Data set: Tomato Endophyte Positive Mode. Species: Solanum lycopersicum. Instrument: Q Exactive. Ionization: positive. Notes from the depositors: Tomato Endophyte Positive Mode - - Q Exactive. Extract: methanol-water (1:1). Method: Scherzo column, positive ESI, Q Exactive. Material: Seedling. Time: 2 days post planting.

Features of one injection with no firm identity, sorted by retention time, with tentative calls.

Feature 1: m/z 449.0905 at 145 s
212.030 / 1%
225.037 / 1% C8H10NaO6+
227.053 / 1% C8H12NaO6+
229.032 / 6% C7H10NaO7+
243.048 / 17% C8H12NaO7+
285.058 / 3% C10H14NaO8+
329.048 / 1% C11H14NaO10+
357.042 / 2% C12H14NaO11+ loss of C3H8O3
359.058 / 1% C12H16NaO11+ loss of C3H6O3
375.054 / 3% C12H16NaO12+ loss of C3H6O2
389.069 / 13% C13H18NaO12+ loss of C2H4O2
431.077 / 2%
449.090 / 100% C15H22NaO14+ precursor
What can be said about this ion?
Best ion formula, uncertain: C15H22NaO14+.

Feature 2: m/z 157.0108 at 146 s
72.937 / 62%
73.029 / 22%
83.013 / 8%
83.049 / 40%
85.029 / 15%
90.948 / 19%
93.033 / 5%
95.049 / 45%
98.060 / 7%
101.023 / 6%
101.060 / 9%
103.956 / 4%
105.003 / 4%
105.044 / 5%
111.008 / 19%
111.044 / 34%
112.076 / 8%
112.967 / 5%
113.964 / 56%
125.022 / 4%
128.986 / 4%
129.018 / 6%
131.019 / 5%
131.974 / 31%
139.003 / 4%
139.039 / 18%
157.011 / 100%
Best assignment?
Best ion formula, uncertain: C4H6NaO5+. This scan alone may not settle the call. Much of the strong signal is not assigned to this ion.

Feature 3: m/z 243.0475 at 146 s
70.065 / 1%
81.033 / 2% C5H5O+
81.045 / 3%
81.070 / 1% C6H9+
84.081 / 1%
85.028 / 2% C4H5O2+
97.028 / 2% C5H5O2+
98.975 / 2%
119.018 / 1%
127.039 / 2% C6H7O3+
134.996 / 2%
135.055 / 2%
140.047 / 4% C7H8O3+•
140.070 / 1%
141.016 / 2% C4H6NaO4+
142.038 / 3%
146.996 / 2%
155.045 / 1%
155.070 / 2%
157.047 / 11% C5H10NaO4+ loss of C3H2O3
161.012 / 1%
179.032 / 1% C7H8NaO4+ loss of CH2O2 + H2O
181.048 / 5% C7H10NaO4+ loss of CH2O3
185.039 / 4%
187.027 / 1%
225.037 / 26% C8H10NaO6+ loss of H2O
226.107 / 1%
243.047 / 100% C8H12NaO7+ precursor
Which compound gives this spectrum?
Best ion formula, uncertain: C8H12NaO7+.

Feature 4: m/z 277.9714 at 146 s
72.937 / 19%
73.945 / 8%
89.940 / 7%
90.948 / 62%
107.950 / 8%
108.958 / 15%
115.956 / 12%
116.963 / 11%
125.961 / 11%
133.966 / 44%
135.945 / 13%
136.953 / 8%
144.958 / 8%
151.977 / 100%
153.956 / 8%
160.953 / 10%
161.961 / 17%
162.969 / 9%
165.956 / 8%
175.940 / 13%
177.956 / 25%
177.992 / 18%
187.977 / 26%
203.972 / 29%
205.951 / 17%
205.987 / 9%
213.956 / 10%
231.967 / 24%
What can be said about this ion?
Reads as inorganic or metal-containing ion.

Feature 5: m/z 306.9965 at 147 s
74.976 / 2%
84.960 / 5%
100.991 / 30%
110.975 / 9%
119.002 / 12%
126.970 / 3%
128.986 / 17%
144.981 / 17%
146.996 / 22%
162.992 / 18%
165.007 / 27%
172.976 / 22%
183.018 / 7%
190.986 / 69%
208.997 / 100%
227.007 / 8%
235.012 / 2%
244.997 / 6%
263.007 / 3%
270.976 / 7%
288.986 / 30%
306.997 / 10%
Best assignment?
Probably not a sample metabolite as such: calcium adduct ion, CaC8H11O10+.

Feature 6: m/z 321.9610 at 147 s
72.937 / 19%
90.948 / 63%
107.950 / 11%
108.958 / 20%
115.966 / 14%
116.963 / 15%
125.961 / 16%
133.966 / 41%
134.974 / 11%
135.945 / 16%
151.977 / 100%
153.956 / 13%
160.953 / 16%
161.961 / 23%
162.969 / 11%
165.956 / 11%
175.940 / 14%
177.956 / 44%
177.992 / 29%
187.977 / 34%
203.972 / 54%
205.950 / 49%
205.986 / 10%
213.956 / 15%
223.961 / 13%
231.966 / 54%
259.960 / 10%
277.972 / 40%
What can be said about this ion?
Reads as inorganic or metal-containing ion.

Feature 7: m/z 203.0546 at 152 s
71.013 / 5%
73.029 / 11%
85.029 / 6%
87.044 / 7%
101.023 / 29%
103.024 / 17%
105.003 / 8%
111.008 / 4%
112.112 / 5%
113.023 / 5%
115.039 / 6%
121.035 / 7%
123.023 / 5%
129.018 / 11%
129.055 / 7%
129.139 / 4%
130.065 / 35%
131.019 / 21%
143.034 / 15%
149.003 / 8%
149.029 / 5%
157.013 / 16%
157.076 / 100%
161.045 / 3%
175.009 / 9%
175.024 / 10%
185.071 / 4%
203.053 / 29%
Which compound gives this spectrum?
Best ion formula, uncertain: C8H11O6+. May be an in-source fragment.

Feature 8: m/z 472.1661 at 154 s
83.013 / 6% C4H3O2+
85.029 / 6% C4H5O2+
101.023 / 34% C4H5O3+
111.008 / 16% C5H3O3+
129.018 / 34% C5H5O4+
129.055 / 22% C6H9O3+
143.034 / 14% C6H7O4+
157.014 / 28% C6H5O5+
157.050 / 17% C7H9O4+
171.029 / 20% C7H7O5+
175.024 / 5% C6H7O6+
185.044 / 9% C8H9O5+
189.039 / 27% C7H9O6+
203.055 / 81% C8H11O6+
207.051 / 6% C7H11O7+
221.067 / 5%
271.044 / 5%
289.053 / 7%
317.050 / 21%
343.067 / 6% C14H15O10+
345.044 / 5%
359.064 / 5%
373.076 / 100% C15H17O11+ loss of C2H13NO3
391.087 / 81% C15H19O12+ loss of C2H11NO2
409.098 / 34% C15H21O13+ loss of C2H9NO
427.108 / 18% C15H23O14+ loss of C2H7N
447.342 / 5%
472.163 / 27% C17H30NO14+ precursor
Identity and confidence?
Likely formula C17H26O14 ([M+NH4]+, ion C17H30NO14+).
